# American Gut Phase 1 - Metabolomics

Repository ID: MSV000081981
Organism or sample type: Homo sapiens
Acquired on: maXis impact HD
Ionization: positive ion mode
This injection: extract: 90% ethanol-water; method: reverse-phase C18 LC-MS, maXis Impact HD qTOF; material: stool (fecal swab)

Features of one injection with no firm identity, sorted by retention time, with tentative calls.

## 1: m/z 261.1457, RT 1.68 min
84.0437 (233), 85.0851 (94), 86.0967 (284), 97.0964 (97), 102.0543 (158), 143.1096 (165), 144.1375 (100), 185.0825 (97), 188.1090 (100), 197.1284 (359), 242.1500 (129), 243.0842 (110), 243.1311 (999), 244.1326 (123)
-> Ion formula C11H21N2O5+; adduct and structure open. This scan alone may not settle the call.

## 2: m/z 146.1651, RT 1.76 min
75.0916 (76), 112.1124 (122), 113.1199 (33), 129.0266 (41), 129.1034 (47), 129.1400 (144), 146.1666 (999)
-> [M+H]+ of C7H19N3; best candidate, uncertain: spermidine, NCCCCNCCCN.

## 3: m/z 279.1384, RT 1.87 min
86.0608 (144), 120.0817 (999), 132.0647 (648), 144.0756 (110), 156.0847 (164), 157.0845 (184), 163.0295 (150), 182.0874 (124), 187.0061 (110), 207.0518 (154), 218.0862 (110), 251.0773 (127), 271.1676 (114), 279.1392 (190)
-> Small ions: 120.0817 C8H10N+, 86.0608 C4H8NO+.
